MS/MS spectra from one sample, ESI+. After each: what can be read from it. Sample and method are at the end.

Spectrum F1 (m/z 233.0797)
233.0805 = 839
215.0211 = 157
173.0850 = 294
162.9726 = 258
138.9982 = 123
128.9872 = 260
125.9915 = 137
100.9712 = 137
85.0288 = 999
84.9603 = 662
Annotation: Composition C11H14NaO4+; not identified further. This ion alone may not settle the call. RT = 129 s

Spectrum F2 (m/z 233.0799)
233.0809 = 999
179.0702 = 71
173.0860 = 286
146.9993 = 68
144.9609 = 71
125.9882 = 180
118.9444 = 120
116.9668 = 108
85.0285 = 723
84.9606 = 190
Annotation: Tentative composition C11H14NaO4+. This ion alone may not settle the call. RT = 130 s

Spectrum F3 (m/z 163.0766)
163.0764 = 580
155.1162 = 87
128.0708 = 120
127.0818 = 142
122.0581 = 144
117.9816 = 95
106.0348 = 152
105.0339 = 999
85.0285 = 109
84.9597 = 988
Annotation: Composition C10H11O2+; not identified further. RT = 131 s

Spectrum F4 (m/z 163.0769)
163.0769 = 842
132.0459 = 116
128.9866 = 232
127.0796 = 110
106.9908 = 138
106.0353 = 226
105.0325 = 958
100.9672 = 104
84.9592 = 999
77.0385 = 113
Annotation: Tentative composition C10H11O2+. A better scan would help confirm this. Much of the strong signal is not assigned to this ion. RT = 131 s

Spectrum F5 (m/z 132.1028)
132.1054 = 230
128.9751 = 66
125.9853 = 66
119.0218 = 103
113.0646 = 142
112.1411 = 72
111.0144 = 88
90.8961 = 55
86.0965 = 999 [C5H12N+ (CH2O2 lost)]
84.9614 = 180
Annotation: C6H14NO2+; most likely C6H13NO2 as [M+H]+. No structure assigned. Likely class: Carboxylic acids and derivatives. A better scan would help confirm this. RT = 132 s.
Ranked candidates for C6H13NO2 [M+H]+: Leucine, CC(C)CC(N)C(=O)O (10%) | other (90%)

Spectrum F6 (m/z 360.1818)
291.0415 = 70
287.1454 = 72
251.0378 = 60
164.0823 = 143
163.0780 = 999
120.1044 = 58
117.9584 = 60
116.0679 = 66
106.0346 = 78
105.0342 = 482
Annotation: Composition C20H26NO5+; not identified further. A better scan would help confirm this. Much of the strong signal is not assigned to this ion. RT = 133 s

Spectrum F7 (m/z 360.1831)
229.0775 = 74
205.0060 = 68
164.9892 = 55
164.0773 = 135
163.0768 = 963 [C10H11O2+ (C10H15NO3 lost)]
163.0103 = 61
126.0542 = 58
116.9837 = 58
116.0709 = 112 [C5H10NO2+]
105.0338 = 999 [C7H5O+]
Annotation: Composition C20H26NO5+; not identified further. A better scan would help confirm this. RT = 134 s.
Ranked candidates for C20H22O5 [M+NH4]+: Di(propylene glycol) dibenzoate, CC(COCC(C)OC(=O)c1ccccc1)OC(=O)c1ccccc1 (30%) | 3-(2-benzoyloxypropoxy)propyl benzoate, CC(COCCCOC(=O)c1ccccc1)OC(=O)c1ccccc1 (5%) | other (65%)

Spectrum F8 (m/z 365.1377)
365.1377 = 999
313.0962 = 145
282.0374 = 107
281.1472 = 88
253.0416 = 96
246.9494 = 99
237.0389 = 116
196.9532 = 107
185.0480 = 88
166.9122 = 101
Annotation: Tentative composition C20H22NaO5+. This ion alone may not settle the call. RT = 136 s

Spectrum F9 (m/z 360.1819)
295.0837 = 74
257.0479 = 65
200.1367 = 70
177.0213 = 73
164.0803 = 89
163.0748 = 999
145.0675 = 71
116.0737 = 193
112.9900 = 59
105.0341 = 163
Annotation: Composition C20H26NO5+; not identified further. RT = 136 s

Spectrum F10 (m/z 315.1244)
170.1328 = 19
168.0533 = 120
151.0718 = 21
151.0269 = 33
150.0630 = 50
149.0606 = 999 [C9H9O2+ (piece *CCOC(=O)c1ccccc1)]
147.0697 = 30
140.0578 = 24
113.0562 = 20
105.0333 = 218 [C7H5O+ benzoyl]
Annotation: Likely Diethylene glycol dibenzoate, O=C(OCCOCCOC(=O)c1ccccc1)c1ccccc1 (C18H18O5, [M+H]+). A better scan would help confirm this. RT = 137 s.
Ranked candidates for C18H18O5 [M+H]+: Diethylene glycol dibenzoate, O=C(OCCOCCOC(=O)c1ccccc1)c1ccccc1 (87%) | other (13%)

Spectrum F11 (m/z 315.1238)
313.1951 = 27
214.1299 = 32
169.0547 = 27
168.0519 = 164
150.0646 = 69
149.0597 = 999 [C9H9O2+ (piece *CCOC(=O)c1ccccc1)]
149.0196 = 35
140.0569 = 23
105.0345 = 140 [C7H5O+ benzoyl]
84.9604 = 23
Annotation: Likely Diethylene glycol dibenzoate, O=C(OCCOCCOC(=O)c1ccccc1)c1ccccc1 (C18H18O5, [M+H]+). A better scan would help confirm this. RT = 137 s.
Ranked candidates for C18H18O5 [M+H]+: Diethylene glycol dibenzoate, O=C(OCCOCCOC(=O)c1ccccc1)c1ccccc1 (87%) | other (13%)

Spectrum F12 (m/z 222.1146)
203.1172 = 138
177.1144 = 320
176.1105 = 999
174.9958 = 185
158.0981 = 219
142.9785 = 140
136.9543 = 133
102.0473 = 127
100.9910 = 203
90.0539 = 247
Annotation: Tentative composition C12H16NO3+. RT = 138 s

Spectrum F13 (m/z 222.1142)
222.1139 = 232 [C12H16NO3+ (precursor)]
177.1109 = 118
176.1085 = 999 [C11H14NO+ (CH2O2 lost)]
158.0976 = 215 [C11H12N+ (CH2O2 + H2O lost)]
131.0021 = 142
120.0788 = 161
119.0719 = 270 [C5H11O3+ (C7H5N lost)]
118.9426 = 256
118.0671 = 166
84.9590 = 263
Annotation: C12H16NO3+; most likely C12H15NO3 as [M+H]+. No structure assigned. RT = 138 s

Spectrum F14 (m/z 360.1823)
341.1861 = 51
314.9451 = 59
185.9827 = 39
164.0847 = 149 [C10H12O2+•]
163.0771 = 999 [C10H11O2+ (C10H15NO3 lost)]
152.0709 = 53 [C8H10NO2+]
137.0842 = 44
124.0247 = 38
120.0635 = 40
105.0344 = 608 [C7H5O+]
Annotation: [M+NH4]+ of C20H22O5; probably Di(propylene glycol) dibenzoate, CC(COCC(C)OC(=O)c1ccccc1)OC(=O)c1ccccc1 or a near isomer. Likely class: Benzene and substituted derivatives. RT = 139 s.
Ranked candidates for C20H22O5 [M+NH4]+: Di(propylene glycol) dibenzoate, CC(COCC(C)OC(=O)c1ccccc1)OC(=O)c1ccccc1 (43%) | 2-(2-benzoyloxypropoxy)propyl benzoate, CC(COC(=O)c1ccccc1)OCC(C)OC(=O)c1ccccc1 (14%) | 2-(1-benzoyloxypropan-2-yloxy)propyl benzoate, CC(COC(=O)c1ccccc1)OC(C)COC(=O)c1ccccc1 (6%) | 3-(3-benzoyloxypropoxy)propyl benzoate, O=C(OCCCOCCCOC(=O)c1ccccc1)c1ccccc1 (4%) | other (33%)

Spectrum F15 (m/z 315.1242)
279.2320 = 20
248.1172 = 16
213.1277 = 28
201.1286 = 25
169.0558 = 23
168.0529 = 198
150.0625 = 64
149.0601 = 999 [C9H9O2+ (C9H10O3 lost)]
126.0568 = 19
105.0335 = 253 [C7H5O+]
Annotation: [M+H]+ of C18H18O5; a weak lead is Diethylene glycol dibenzoate, O=C(OCCOCCOC(=O)c1ccccc1)c1ccccc1 or something close to it. A better scan would help confirm this. RT = 139 s.
Ranked candidates for C18H18O5 [M+H]+: Diethylene glycol dibenzoate, O=C(OCCOCCOC(=O)c1ccccc1)c1ccccc1 (39%) | other (61%)

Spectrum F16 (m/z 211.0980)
167.0719 = 54 [C9H11O3+ (C2H4O lost)]
151.0671 = 103
149.0605 = 999 [C9H9O2+ (piece *CCOC(=O)c1ccccc1)]
147.0297 = 65
138.1252 = 49
118.9708 = 54
105.0343 = 454 [C7H5O+ benzoyl]
105.0092 = 52
95.0507 = 46 [C6H7O+ (C5H8O3 lost)]
86.0977 = 63
Annotation: Likely 2-(2-Hydroxyethoxy)ethyl benzoate, O=C(OCCOCCO)c1ccccc1 (C11H14O4, [M+H]+). Likely class: Benzene and substituted derivatives. A better scan would help confirm this. RT = 139 s.
Ranked candidates for C11H14O4 [M+H]+: 2-(2-Hydroxyethoxy)ethyl benzoate, O=C(OCCOCCO)c1ccccc1 (71%) | other (29%)

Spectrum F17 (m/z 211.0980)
211.0971 = 56 [C11H15O4+ (precursor)]
183.1528 = 88
162.0088 = 59
151.0658 = 59
150.0626 = 86
149.0620 = 908
106.0367 = 96
105.0683 = 72
105.0334 = 999 [C7H5O+ benzoyl]
84.9604 = 54
Annotation: Likely 2-(2-Hydroxyethoxy)ethyl benzoate, O=C(OCCOCCO)c1ccccc1 (C11H14O4, [M+H]+). Likely class: Benzene and substituted derivatives. A better scan would help confirm this. RT = 142 s.
Ranked candidates for C11H14O4 [M+H]+: 2-(2-Hydroxyethoxy)ethyl benzoate, O=C(OCCOCCO)c1ccccc1 (77%) | other (23%)

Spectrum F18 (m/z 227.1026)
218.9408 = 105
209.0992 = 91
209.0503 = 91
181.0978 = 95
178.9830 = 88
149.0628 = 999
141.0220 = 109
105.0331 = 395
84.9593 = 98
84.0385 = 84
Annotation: Composition C10H15N2O4+; not identified further. A better scan would help confirm this. Much of the strong signal is not assigned to this ion. RT = 142 s

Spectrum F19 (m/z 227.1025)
179.0093 = 105
149.0602 = 999 [C9H9O2+ (CH6N2O2 lost)]
123.0823 = 111
118.0568 = 135
116.0703 = 486 [C5H10NO2+ (C5H5NO2 lost)]
113.9618 = 111
105.0333 = 954 [C7H5O+ (C3H10N2O3 lost)]
102.9746 = 123
95.0077 = 108
84.0421 = 120
Annotation: Composition C10H15N2O4+; not identified further. A better scan would help confirm this. RT = 143 s

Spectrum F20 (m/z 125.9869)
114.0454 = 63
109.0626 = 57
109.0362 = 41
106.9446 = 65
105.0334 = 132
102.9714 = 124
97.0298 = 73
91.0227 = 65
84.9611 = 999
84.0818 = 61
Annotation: Likely inorganic or metal-containing ion. RT = 145 s

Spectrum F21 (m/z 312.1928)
312.1915 = 47 [C15H26N3O4+ (precursor)]
244.0217 = 39
214.1206 = 61 [C9H16N3O3+ (C6H10O lost)]
213.1237 = 484 [C10H17N2O3+ (C5H9NO lost)]
197.1300 = 138 [C10H17N2O2+ (C5H9NO2 lost)]
169.1350 = 201 [C9H17N2O+ (C6H9NO3 lost)]
168.0529 = 612 [C7H8N2O3+•]
149.0615 = 999 [C9H9O2+ (C6H17N3O2 lost)]
116.0711 = 54 [C5H10NO2+ (C10H16N2O2 lost)]
105.0335 = 281 [C7H5O+]
Annotation: [M+H]+ of C15H25N3O4; probably Val-pro-pro, CC(C)C(N)C(=O)N1CCCC1C(=O)N1CCCC1C(=O)O or a near isomer. A better scan would help confirm this. RT = 145 s.
Ranked candidates for C15H25N3O4 [M+H]+: Val-pro-pro, CC(C)C(N)C(=O)N1CCCC1C(=O)N1CCCC1C(=O)O (74%) | other (26%)

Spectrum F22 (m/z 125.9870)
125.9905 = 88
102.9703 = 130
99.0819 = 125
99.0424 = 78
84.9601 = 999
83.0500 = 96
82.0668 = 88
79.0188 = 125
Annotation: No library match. No formula scored well. Fragments with one fitting formula: 79.0188 C5H3O+. RT = 146 s

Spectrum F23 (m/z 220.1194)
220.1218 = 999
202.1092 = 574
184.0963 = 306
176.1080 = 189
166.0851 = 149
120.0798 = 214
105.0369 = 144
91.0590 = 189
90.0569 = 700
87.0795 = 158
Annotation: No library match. No formula scored well. Losses from the precursor: H2O to 202.1092. RT = 146 s

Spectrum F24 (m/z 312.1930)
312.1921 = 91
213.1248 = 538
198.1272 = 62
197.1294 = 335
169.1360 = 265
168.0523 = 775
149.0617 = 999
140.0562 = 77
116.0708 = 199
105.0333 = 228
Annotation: Tentative composition C15H26N3O4+. A better scan would help confirm this. RT = 146 s

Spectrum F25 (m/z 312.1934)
312.1972 = 131 [C15H26N3O4+ (precursor)]
214.1293 = 117
213.1239 = 985 [C10H17N2O3+ (C5H9NO lost)]
197.1300 = 494 [C10H17N2O2+ (C5H9NO2 lost)]
169.1355 = 399 [C9H17N2O+ (C6H9NO3 lost)]
168.0528 = 999 [C7H8N2O3+•]
149.0603 = 718 [C9H9O2+ (C6H17N3O2 lost)]
140.0554 = 129
116.0712 = 236 [C5H10NO2+ (C10H16N2O2 lost)]
105.0331 = 205
Annotation: [M+H]+ of C15H25N3O4; probably Val-pro-pro, CC(C)C(N)C(=O)N1CCCC1C(=O)N1CCCC1C(=O)O or a near isomer. A better scan would help confirm this. RT = 148 s.
Ranked candidates for C15H25N3O4 [M+H]+: Val-pro-pro, CC(C)C(N)C(=O)N1CCCC1C(=O)N1CCCC1C(=O)O (72%) | other (28%)

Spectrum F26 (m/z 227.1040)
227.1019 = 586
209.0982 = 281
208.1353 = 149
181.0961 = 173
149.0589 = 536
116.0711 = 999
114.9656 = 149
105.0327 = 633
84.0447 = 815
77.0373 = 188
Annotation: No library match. No formula scored well. Fragments with one fitting formula: 116.0711 C5H10NO2+, 84.0447 C4H6NO+. Often a marker: 84.0447 (glutamate or glutamine fragment); isomers are possible. RT = 148 s

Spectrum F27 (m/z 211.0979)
157.0467 = 75
150.1353 = 89
149.0619 = 788
131.0640 = 75
105.0352 = 999 [C7H5O+ (C4H10O3 lost)]
100.9901 = 71
90.0662 = 121
84.9612 = 95
76.0407 = 80
75.9013 = 80
Annotation: C11H15O4+; most likely C11H14O4 as [M+H]+. No structure assigned. Likely class: Benzene and substituted derivatives. RT = 149 s.
Ranked candidates for C11H14O4 [M+H]+: 2-(2-Hydroxyethoxy)ethyl benzoate, O=C(OCCOCCO)c1ccccc1 (38%) | 2-(methoxymethoxy)ethyl benzoate, COCOCCOC(=O)c1ccccc1 (26%) | other (36%)

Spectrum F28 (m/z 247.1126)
247.1099 = 165 [C10H19N2O3S+ (precursor)]
212.0923 = 59
199.1091 = 171 [C9H15N2O3+ (CH4S lost)]
182.0833 = 87 [C9H12NO3+ (CH7NS lost)]
181.0371 = 62
117.0729 = 50
116.0714 = 999 [C5H10NO2+ (C5H9NOS lost)]
104.0533 = 679 [C4H10NS+ (C6H9NO3 lost)]
88.0407 = 89 [C3H6NO2+ (C7H13NOS lost)]
86.0978 = 114 [C5H12N+ (C5H7NO3S lost)]
Annotation: [M+H]+ of C10H18N2O3S; probably Methionylproline, CSCCC(N)C(=O)N1CCCC1C(=O)O or a near isomer. Likely class: Carboxylic acids and derivatives. RT = 151 s.
Ranked candidates for C10H18N2O3S [M+H]+: Methionylproline, CSCCC(N)C(=O)N1CCCC1C(=O)O (71%) | other (29%)

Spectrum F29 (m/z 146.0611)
146.0613 = 861 [C9H8NO+ (precursor)]
127.0775 = 23
124.0834 = 32
124.0415 = 24
119.0701 = 57
118.0657 = 999 [C8H8N+ (CO lost)]
118.0384 = 39
117.0577 = 121 [C8H7N+•]
91.0547 = 86 [C7H7+ (C2HNO lost)]
84.9586 = 35
Annotation: Composition C9H8NO+; not identified further. A better scan would help confirm this. RT = 151 s

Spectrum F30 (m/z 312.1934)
262.1538 = 298
222.1166 = 168 [C15H14N2+•]
214.1267 = 144
213.1256 = 999 [C10H17N2O3+ (C5H9NO lost)]
197.1303 = 337 [C10H17N2O2+ (C5H9NO2 lost)]
173.0944 = 133
169.1360 = 182
168.0526 = 285
149.0605 = 852 [C9H9O2+ (C6H17N3O2 lost)]
116.0718 = 219 [C5H10NO2+ (C10H16N2O2 lost)]
Annotation: [M+H]+ of C15H25N3O4; probably Val-pro-pro, CC(C)C(N)C(=O)N1CCCC1C(=O)N1CCCC1C(=O)O or a near isomer. A better scan would help confirm this. RT = 152 s.
Ranked candidates for C15H25N3O4 [M+H]+: Val-pro-pro, CC(C)C(N)C(=O)N1CCCC1C(=O)N1CCCC1C(=O)O (72%) | other (28%)

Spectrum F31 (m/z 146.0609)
146.0610 = 913 [C9H8NO+ (precursor)]
144.0766 = 26
123.0196 = 16
119.0692 = 75
118.0660 = 999 [C8H8N+ (CO lost)]
117.9655 = 18
117.0574 = 85
112.0360 = 19
91.0547 = 122 [C7H7+ (C2HNO lost)]
88.0226 = 18
Annotation: Composition C9H8NO+; not identified further. A better scan would help confirm this. RT = 152 s

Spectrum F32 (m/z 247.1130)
247.1121 = 300 [C10H19N2O3S+ (precursor)]
229.1154 = 61
202.1405 = 70
201.1230 = 107
199.1029 = 92
136.0631 = 49
130.0876 = 68 [C6H12NO2+ (C4H7NOS lost)]
116.0702 = 999 [C5H10NO2+ (C5H9NOS lost)]
104.0534 = 266 [C4H10NS+ (C6H9NO3 lost)]
86.0964 = 60 [C5H12N+ (C5H7NO3S lost)]
Annotation: C10H19N2O3S+; most likely C10H18N2O3S as [M+H]+. No structure assigned. Likely class: Carboxylic acids and derivatives. RT = 152 s.
Ranked candidates for C10H18N2O3S [M+H]+: Methionylproline, CSCCC(N)C(=O)N1CCCC1C(=O)O (38%) | other (62%)

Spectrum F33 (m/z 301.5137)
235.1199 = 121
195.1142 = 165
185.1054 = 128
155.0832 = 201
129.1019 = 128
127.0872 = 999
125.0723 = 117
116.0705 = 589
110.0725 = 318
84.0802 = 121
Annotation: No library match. No formula scored well. Fragments with one fitting formula: 84.0802 C5H10N+. RT = 153 s

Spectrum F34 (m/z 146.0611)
146.0613 = 890 [C9H8NO+ (precursor)]
144.0724 = 23
119.0680 = 46
119.0491 = 37
118.0655 = 999 [C8H8N+ (CO lost)]
117.0599 = 74
95.0183 = 22
91.0546 = 133 [C7H7+ (C2HNO lost)]
86.0593 = 18
84.9608 = 36
Annotation: Composition C9H8NO+; not identified further. A better scan would help confirm this. RT = 154 s

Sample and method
Sample origin: Homo sapiens
MS platform: maXis
Sample: clinical group: rotavirus vaccine non-responder; extract: ethanol extraction; material: stool; recent antibiotic use: <1 month
Project: CMI - UVA Fecal Metabolomics 10.11.2018
